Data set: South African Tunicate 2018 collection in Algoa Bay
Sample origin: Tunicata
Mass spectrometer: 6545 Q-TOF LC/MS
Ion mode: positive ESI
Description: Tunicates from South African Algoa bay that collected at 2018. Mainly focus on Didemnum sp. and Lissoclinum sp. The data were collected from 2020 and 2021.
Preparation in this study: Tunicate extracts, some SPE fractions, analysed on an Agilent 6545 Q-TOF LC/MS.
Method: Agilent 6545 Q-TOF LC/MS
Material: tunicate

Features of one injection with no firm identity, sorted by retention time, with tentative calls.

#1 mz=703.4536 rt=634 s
57.069;136, 106.071;467, 107.084;254, 111.043;140 <C6H7O2+>, 299.271;264, 419.180;460 <C24H28NaO5+>, 420.176;77, 525.353;469, 552.383;71, 569.386;226, 703.455;999 <C42H64NaO7+ precursor>
Assignment: C42H64NaO7+; most likely C42H64O7 as [M+Na]+. No structure assigned. A better scan would help confirm this.
Structure candidates for C42H64O7 [M+Na]+, most likely first: CCCCCCCCCCCCCCCCCC(=O)OCC(O)C1OC(c2ccc(C)c(C)c2)OC2COC(c3ccc(C)c(C)c3)OC21 35%; not listed 65%

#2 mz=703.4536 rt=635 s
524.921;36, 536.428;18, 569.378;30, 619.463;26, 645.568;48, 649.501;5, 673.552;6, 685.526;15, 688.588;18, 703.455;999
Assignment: Best ion formula, uncertain: C42H64NaO7+. A better scan would help confirm this.

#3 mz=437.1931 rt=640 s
71.085;170 <C5H11+>, 89.059;54, 203.146;97, 238.807;99, 303.120;212, 437.194;999 <C24H30NaO6+ precursor>
Assignment: Best ion formula, uncertain: C24H30NaO6+.
Structure candidates for C24H30O6 [M+Na]+, most likely first: Dimethyldibenzylidene sorbitol, Cc1ccc(C2OC3COC(c4ccc(C)c(C)c4)OC3C(C(O)CO)O2)cc1C 18%; CCc1ccc(C2OC3COC(c4ccc(CC)cc4)OC3C(C(O)CO)O2)cc1 5%; not listed 77%

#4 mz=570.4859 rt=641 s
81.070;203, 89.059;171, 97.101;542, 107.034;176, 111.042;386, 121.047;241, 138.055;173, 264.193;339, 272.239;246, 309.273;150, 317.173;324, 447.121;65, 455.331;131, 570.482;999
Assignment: Best ion formula, uncertain: C35H65NNaO3+. This ion alone may not settle the call.

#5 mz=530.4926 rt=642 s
56.049;236 <C3H6N+>, 67.053;201 <C5H7+>, 80.049;176 <C5H6N+>, 81.069;999 <C6H9+>, 83.085;197 <C6H11+>, 91.052;192, 94.073;118, 95.049;181 <C6H7O+>, 95.085;586 <C7H11+>, 137.133;150 <C10H17+>, 161.131;187 <C12H17+>, 256.262;214 <C16H34NO+>, 274.254;118, 488.248;118
Assignment: Best ion formula, uncertain: C35H64NO2+. A better scan would help confirm this.

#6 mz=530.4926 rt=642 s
57.072;283, 60.043;488 <C2H6NO+>, 67.054;999 <C5H7+>, 77.039;487 <C6H5+>, 79.054;419 <C6H7+>, 81.070;553 <C6H9+>, 82.065;391 <C5H8N+>, 91.054;458 <C7H7+>, 93.069;457, 94.066;300, 94.078;342, 109.100;451, 121.100;372 <C9H13+>, 131.084;490
Assignment: Best ion formula, uncertain: C35H64NO2+. A better scan would help confirm this.

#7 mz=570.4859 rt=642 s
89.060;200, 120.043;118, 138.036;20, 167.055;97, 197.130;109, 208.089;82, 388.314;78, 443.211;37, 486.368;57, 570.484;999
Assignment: Best ion formula, uncertain: C35H65NNaO3+. This ion alone may not settle the call.

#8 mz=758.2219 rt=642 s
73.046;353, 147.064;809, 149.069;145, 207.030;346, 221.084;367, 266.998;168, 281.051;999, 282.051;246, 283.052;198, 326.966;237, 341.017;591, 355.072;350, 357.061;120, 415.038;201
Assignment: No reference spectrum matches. No confident formula.

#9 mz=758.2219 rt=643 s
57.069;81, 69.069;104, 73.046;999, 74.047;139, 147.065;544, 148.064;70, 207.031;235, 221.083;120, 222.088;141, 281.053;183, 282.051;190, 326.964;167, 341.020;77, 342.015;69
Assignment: Reads as siloxane background ion.

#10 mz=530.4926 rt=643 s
55.054;428 <C4H7+>, 57.069;445 <C4H9+>, 60.044;141 <C2H6NO+>, 67.054;999 <C5H7+>, 79.055;518 <C6H7+>, 81.069;867 <C6H9+>, 83.088;241, 91.054;246 <C7H7+>, 95.086;497 <C7H11+>, 105.069;279 <C8H9+>, 108.090;145, 117.070;376 <C9H9+>, 119.085;218 <C9H11+>, 134.104;197
Assignment: Best ion formula, uncertain: C35H64NO2+. A better scan would help confirm this.

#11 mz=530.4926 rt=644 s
60.044;999 <C2H6NO+>, 81.070;610 <C6H9+>, 121.101;534 <C9H13+>, 131.085;420 <C10H11+>, 150.136;258, 153.125;543, 173.134;428, 257.223;603, 258.227;593, 260.238;325 <C18H30N+>, 274.251;880 <C19H32N+>, 275.234;939, 512.483;312 <C35H62NO+ (H2O lost)>, 530.490;786 <C35H64NO2+ precursor>
Assignment: Best ion formula, uncertain: C35H64NO2+.
Structure candidates for C35H60O2 [M+NH4]+, most likely first: CCCCCCCC(=O)OC1CCC2(C)C(=CCC3C2CCC2(C)C(C(C)CCCC(C)C)CCC32)C1 11%; not listed 89%

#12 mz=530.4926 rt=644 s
60.044;562 <C2H6NO+>, 67.053;384 <C5H7+>, 79.054;419 <C6H7+>, 81.070;999 <C6H9+>, 91.055;293 <C7H7+>, 95.084;389 <C7H11+>, 105.069;341 <C8H9+>, 107.085;782 <C8H11+>, 109.103;472, 110.094;281, 131.087;375, 133.101;378 <C10H13+>, 147.114;273, 148.112;397 <C10H14N+>
Assignment: Best ion formula, uncertain: C35H64NO2+.

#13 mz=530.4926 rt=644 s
60.044;999 <C2H6NO+>, 67.053;324 <C5H7+>, 79.053;236 <C6H7+>, 81.071;482, 91.053;142 <C7H7+>, 94.064;427, 95.084;846 <C7H11+>, 105.069;544 <C8H9+>, 107.087;266, 108.080;283 <C7H10N+>, 132.086;167, 133.099;283, 147.116;239 <C11H15+>, 268.198;183
Assignment: Best ion formula, uncertain: C35H64NO2+. A better scan would help confirm this.

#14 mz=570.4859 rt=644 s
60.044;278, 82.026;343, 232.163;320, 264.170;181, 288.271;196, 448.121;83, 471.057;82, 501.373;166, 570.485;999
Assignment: Best ion formula, uncertain: C35H65NNaO3+. This ion alone may not settle the call.

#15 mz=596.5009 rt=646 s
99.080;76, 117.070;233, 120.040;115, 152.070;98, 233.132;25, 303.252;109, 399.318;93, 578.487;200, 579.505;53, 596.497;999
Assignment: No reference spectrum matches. No confident formula. Precursor loses H2O to 578.487. Fragments with one fitting formula: 152.070 C8H10NO2+, 117.070 C9H9+.
